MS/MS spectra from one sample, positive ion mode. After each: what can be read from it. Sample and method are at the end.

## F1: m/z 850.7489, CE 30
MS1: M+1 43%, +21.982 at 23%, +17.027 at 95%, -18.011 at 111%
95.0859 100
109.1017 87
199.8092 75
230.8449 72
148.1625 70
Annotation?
A weak lead: HexCer 46:1;O2, C52H101NO8, [M+H-H2O]+. Much of the strong signal is not assigned to this ion. tR 1189 s.

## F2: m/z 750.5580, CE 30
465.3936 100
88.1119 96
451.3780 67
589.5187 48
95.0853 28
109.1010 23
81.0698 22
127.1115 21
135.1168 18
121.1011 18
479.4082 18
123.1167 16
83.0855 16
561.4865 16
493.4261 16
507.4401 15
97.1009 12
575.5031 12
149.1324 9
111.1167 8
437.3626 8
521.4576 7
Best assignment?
Low-mass fragments fit 149.1324 C11H17+, 135.1168 C10H15+, 127.1115 C8H15O+, 123.1167 C9H15+, 121.1011 C9H13+, 111.1167 C8H15+, 109.1010 C8H13+, 97.1009 C7H13+, 95.0853 C7H11+, 88.1119 C5H14N+, 83.0855 C6H11+, 81.0698 C6H9+. Ranked ion formulas (unconfirmed): C47H77NO4P+, score 0.15. The spectrum may be mixed. tR 1188 s.

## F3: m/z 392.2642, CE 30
149.0231 100 C8H5O3+
150.0264 45
88.1120 16 C5H14N+
71.0854 15 C5H11+
167.0332 14 C8H7O4+
57.0698 11 C4H9+
168.0373 6
Identity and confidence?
Ion formula probably C19H38NO7+. Another ion of the same compound would help confirm this. (p = 0.75) The spectrum may be mixed. tR 1189 s.

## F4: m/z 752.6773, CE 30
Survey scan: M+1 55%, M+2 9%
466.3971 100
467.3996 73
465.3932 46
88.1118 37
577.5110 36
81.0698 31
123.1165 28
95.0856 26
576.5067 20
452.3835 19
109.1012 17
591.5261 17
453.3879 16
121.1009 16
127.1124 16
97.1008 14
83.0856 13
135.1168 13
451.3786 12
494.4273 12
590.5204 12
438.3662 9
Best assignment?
Ion formula probably C46H90NO6+. This scan alone may not settle the call. tR 1190 s.

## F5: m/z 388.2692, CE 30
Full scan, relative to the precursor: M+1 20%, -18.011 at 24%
88.1120 100 C5H14N+
102.1277 19 C6H16N+
74.0962 13 C4H12N+
111.8833 9
175.8675 9
53.0745 8
What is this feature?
Ion formula probably C20H38NO6+. This scan alone may not settle the call. (p = 0.77). tR 1188 s.

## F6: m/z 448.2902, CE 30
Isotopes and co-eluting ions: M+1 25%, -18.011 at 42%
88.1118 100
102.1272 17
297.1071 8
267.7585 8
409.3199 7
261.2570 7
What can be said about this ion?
Ranked ion formulas (unconfirmed): C22H42NO8+, score 0.75. Under C22H42NO8+: fragment formulas: 261.2570 C19H33+, 102.1272 C6H16N+, 88.1118 C5H14N+. tR 1188 s.

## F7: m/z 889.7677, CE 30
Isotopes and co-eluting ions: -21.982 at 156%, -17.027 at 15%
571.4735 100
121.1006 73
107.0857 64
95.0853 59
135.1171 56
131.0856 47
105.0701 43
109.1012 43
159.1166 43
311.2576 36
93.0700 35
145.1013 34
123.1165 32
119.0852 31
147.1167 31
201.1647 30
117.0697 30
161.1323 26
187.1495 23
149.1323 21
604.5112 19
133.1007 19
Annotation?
Low-mass fragments fit 161.1323 C12H17+, 159.1166 C12H15+, 149.1323 C11H17+, 147.1167 C11H15+, 145.1013 C11H13+, 133.1007 C10H13+, 131.0856 C10H11+, 123.1165 C9H15+, 121.1006 C9H13+, 119.0852 C9H11+, 117.0697 C9H9+, 109.1012 C8H13+, 107.0857 C8H11+, 105.0701 C8H9+, 95.0853 C7H11+, 93.0700 C7H9+. tR 1188 s.

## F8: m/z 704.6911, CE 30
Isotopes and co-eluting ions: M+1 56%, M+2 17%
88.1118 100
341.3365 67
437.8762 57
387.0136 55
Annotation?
Ion formula probably C46H90NO3+. This scan alone may not settle the call. Much of the strong signal is not assigned to this ion. tR 1187 s.

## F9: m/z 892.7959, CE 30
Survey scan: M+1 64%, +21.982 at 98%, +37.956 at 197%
589.5185 100 C38H69O4+
95.0850 74 C7H11+
577.5215 74
575.5044 66
135.1174 55 C10H15+
121.1013 53 C9H13+
109.1013 51 C8H13+
107.0856 47 C8H11+
572.4816 44
573.4771 39
201.1642 37 C15H21+
587.5043 36
131.0858 33 C10H11+
119.0857 31 C9H11+
601.5151 31
97.1015 28 C7H13+
145.1016 28 C11H13+
105.0698 26 C8H9+
147.1163 25 C11H15+
263.2361 22 C18H31O+
123.1167 21 C9H15+
111.1167 21 C8H15+
What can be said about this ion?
Ion C55H106NO7+, likely [M+NH4]+ of C55H102O7; structure open. Likely class: Glycerolipids. (p = 0.95). tR 1190 s.

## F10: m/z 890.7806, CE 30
571.4718 100
95.0853 79 C7H11+
121.1011 70 C9H13+
131.0853 48 C10H11+
135.1165 46 C10H15+
93.0696 46 C7H9+
119.0854 45 C9H11+
107.0852 45 C8H11+
201.1637 43 C15H21+
105.0695 37 C8H9+
311.2575 37 C19H35O3+
109.1008 34 C8H13+
133.1006 33 C10H13+
159.1165 32 C12H15+
145.1006 29 C11H13+
117.0697 27 C9H9+
147.1165 26 C11H15+
173.1325 26 C13H17+
163.1481 25 C12H19+
123.1168 25 C9H15+
161.1323 24 C12H17+
149.1323 22 C11H17+
Best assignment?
Ion formula probably C55H104NO7+. (p = 0.54) The spectrum may be mixed. tR 1187 s.

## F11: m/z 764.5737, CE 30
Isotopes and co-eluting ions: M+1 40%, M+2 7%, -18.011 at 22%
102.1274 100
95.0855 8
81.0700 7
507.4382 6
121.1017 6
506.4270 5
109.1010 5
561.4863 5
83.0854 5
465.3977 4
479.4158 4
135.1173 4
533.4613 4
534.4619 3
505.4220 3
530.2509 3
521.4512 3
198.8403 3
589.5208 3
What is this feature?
Low-mass fragments fit 109.1010 C8H13+, 102.1274 C6H16N+, 95.0855 C7H11+, 81.0700 C6H9+. tR 1189 s.

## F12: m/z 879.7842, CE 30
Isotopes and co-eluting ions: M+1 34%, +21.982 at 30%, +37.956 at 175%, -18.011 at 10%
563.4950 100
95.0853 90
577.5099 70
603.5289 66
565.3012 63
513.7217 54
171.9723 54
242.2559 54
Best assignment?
Ion formula probably C54H104NO7+. The selected precursor is its M+1 isotope peak. tR 1188 s.

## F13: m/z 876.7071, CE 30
563.5073 100
591.4980 80 C37H67O5+
95.0853 54 C7H11+
109.1008 52 C8H13+
577.4802 49 C36H65O5+
589.5170 33 C38H69O4+
135.1170 32 C10H15+
279.2323 26 C18H31O2+
121.1013 26 C9H13+
603.5101 23
97.1013 22 C7H13+
325.2734 19 C20H37O3+
617.5461 18
149.1336 18
107.0857 15 C8H11+
123.1170 15 C9H15+
561.4823 15
111.1171 14 C8H15+
113.0965 13 C7H13O+
93.0696 12 C7H9+
575.5092 12
557.4565 11 C36H61O4+
Identity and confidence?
Ion formula probably C56H94NO6+. (p = 0.76) The spectrum may be mixed. tR 1187 s.

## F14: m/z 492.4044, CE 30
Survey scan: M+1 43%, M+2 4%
102.1275 100 C6H16N+
88.1120 8 C5H14N+
Best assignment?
Ion formula probably C30H54NO4+. (p = 0.59). tR 1188 s.

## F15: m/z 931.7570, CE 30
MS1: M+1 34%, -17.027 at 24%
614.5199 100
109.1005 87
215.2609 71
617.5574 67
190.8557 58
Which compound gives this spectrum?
Ion formula probably C60H100NO6+. The selected precursor is its M+1 isotope peak. tR 1186 s.

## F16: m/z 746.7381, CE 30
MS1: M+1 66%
88.1119 100 C5H14N+
133.0862 36
89.0595 34
177.1124 12
337.9915 11
643.9277 10
410.1844 10
169.2067 9
Best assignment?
Ion formula probably C49H96NO3+. This scan alone may not settle the call. (p = 0.74). tR 1187 s.

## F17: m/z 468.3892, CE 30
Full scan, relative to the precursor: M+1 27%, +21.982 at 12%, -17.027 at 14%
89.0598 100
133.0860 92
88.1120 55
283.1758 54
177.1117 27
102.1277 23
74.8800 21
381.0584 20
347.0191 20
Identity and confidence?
Ion formula probably C24H54NO7+. (p = 0.77). tR 1186 s.

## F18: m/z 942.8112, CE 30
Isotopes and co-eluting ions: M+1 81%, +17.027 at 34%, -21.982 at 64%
603.5383 100
287.2373 88 C20H31O+
119.0855 63 C9H11+
133.1013 60 C10H13+
109.1013 59 C8H13+
135.1173 58 C10H15+
639.5334 52 C42H71O4+
107.0856 51 C8H11+
161.1329 48 C12H17+
121.1011 47 C9H13+
611.5075 46
189.1635 46 C14H21+
277.2153 43 C18H29O2+
615.4970 39 C39H67O5+
175.1487 38 C13H19+
159.1165 36 C12H15+
461.7881 34
604.5399 33
621.4885 32
269.2273 31
353.3066 30 C25H39N+•
131.0857 29 C10H11+
What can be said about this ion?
Ion formula probably C59H108NO7+. (p = 0.57). tR 1188 s.

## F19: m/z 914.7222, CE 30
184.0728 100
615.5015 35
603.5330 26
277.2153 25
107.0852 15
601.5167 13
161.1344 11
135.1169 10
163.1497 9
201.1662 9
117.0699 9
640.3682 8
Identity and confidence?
Low-mass fragments fit 135.1169 C10H15+, 117.0699 C9H9+, 107.0852 C8H11+. The spectrum may be mixed. tR 1188 s.

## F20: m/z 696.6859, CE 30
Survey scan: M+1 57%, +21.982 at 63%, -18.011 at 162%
678.6729 100 C44H88NO3+ (H2O lost)
298.3107 44 C19H40NO+
88.1120 27 C5H14N+
397.3662 26 C25H49O3+
280.3010 21
275.7779 15
276.3297 13
322.1442 13
Which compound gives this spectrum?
Probably Cer 44:0;O3, C44H89NO4, as [M+H]+. (p = 0.80). tR 1189 s.

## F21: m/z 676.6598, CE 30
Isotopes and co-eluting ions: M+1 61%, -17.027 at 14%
97.1010 100 C7H13+
111.1167 68 C8H15+
83.0854 60 C6H11+
250.2516 39 C17H32N+
85.1010 27 C6H13+
231.2101 24 C17H27+
125.1329 23 C9H17+
95.0852 23 C7H11+
249.2213 20 C17H29O+
109.1011 20 C8H13+
88.1122 17 C5H14N+
263.2361 13 C18H31O+
81.0698 12 C6H9+
139.1476 12 C10H19+
123.1163 11 C9H15+
186.9819 9
133.1022 8
476.9905 8
259.9888 8
351.9951 7
144.0999 7
208.9240 7
What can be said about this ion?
Ion C44H86NO3+, likely [M+H]+ of C44H85NO3; structure open. (p = 0.91). tR 1187 s.

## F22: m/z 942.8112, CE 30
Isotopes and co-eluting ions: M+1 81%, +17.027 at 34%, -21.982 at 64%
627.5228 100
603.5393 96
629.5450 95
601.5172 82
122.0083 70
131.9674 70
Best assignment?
Ion formula probably C59H108NO7+. tR 1189 s.

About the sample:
Organism: Caenorhabditis elegans
Instrument: Thermo Orbitrap ID-X Tribrid
Sample: material: whole worms (day 1 adults); time: day 1 adult; medium: NGM plates with OP50, 51 mM NaCl; method: positive mode lipidomics, C18; genotype: wild type; sample source: C.Elegans tissue
Project: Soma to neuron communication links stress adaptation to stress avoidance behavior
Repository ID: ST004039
